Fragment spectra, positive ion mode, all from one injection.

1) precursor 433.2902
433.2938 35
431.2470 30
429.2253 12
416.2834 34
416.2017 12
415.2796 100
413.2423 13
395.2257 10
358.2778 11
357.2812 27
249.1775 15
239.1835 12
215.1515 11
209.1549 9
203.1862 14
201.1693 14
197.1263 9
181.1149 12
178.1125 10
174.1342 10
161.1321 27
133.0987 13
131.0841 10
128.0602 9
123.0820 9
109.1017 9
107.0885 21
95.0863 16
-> Mass differences fit H2O to 415.2796. By mass alone: 174.1342 C6H16N5O+, 109.1017 C8H13+, 95.0863 C7H11+. Retention time: 3.3 min.

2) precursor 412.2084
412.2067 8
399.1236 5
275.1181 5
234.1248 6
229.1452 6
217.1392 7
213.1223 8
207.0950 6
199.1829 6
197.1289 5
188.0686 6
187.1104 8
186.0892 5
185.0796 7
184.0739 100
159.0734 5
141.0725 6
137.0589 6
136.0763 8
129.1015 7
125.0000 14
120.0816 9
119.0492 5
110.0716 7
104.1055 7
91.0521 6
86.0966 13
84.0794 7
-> Ion formula probably C17H35NO8P+. Retention time: 1.9 min.
Structure candidates for C17H34NO8P [M+H]+, most likely first: CCCCCCC(=O)OC(COC(C)=O)COP(=O)([O-])OCC[N+](C)(C)C (in silico) 0.05; CCCCCC(=O)OCC(COP(=O)([O-])OCC[N+](C)(C)C)OC(=O)CC 0.05; CCCCCC(=O)OC(COC(=O)CC)COP(=O)([O-])OCC[N+](C)(C)C 0.05; not listed 0.85
Annotated peaks: 412.2067: C17H35NO8P+ (precursor); 234.1248: C10H21NO3P+; 229.1452: C12H21O4+; 188.0686: C4H15NO5P+; 186.0892: C5H17NO4P+; 184.0739: C5H15NO4P+; 137.0589: C8H9O2+; 136.0763: C8H10NO+; 125.0000: C2H6O4P+; 120.0816: C8H10N+; 119.0492: C8H7O+; 86.0966: C5H12N+

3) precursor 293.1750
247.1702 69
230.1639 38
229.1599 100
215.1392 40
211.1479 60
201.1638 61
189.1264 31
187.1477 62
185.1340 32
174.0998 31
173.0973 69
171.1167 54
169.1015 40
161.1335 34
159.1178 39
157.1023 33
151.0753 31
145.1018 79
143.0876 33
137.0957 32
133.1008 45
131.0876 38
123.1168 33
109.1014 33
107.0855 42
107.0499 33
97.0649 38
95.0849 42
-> Tentatively Aquilarabietic acid K, CC1(C(=O)O)CCCC2(C)C3CCC(=O)CC3C(=O)CC12 (C17H24O4, [M+H]+). Retention time: 2.3 min.
Structure candidates for C17H24O4 [M+H]+, most likely first: Aquilarabietic acid K, CC1(C(=O)O)CCCC2(C)C3CCC(=O)CC3C(=O)CC12 0.57; CC1(C(=O)O)CCCC2(C)C1CCC13OC1C(=O)CCC23 0.05; CC1(C(=O)O)CCCC2(C)C1CCC1=CC(=O)CCC12O 0.04; not listed 0.34
Annotated peaks: 247.1702: C16H23O2+ (CH2O2 lost); 229.1599: C16H21O+ (CH2O2 + H2O lost); 211.1479: C16H19+ (CH6O4 lost); 201.1638: C15H21+ (C2H4O4 lost); 187.1477: C14H19+; 185.1340: C14H17+; 173.0973: C12H13O+; 171.1167: C13H15+; 161.1335: C12H17+; 159.1178: C12H15+; 157.1023: C12H13+; 151.0753: C9H11O2+; 145.1018: C11H13+; 137.0957: C9H13O+; 133.1008: C10H13+; 123.1168: C9H15+; 109.1014: C8H13+; 107.0855: C8H11+; 107.0499: C7H7O+; 97.0649: C6H9O+; 95.0849: C7H11+

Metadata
Organism or sample type: Mus musculus
Acquired on: impact
Genotype: ApoE knockout
Material: feces
Dataset: ApoE-Knockout Mice Hypoxia Antibiotics
MassIVE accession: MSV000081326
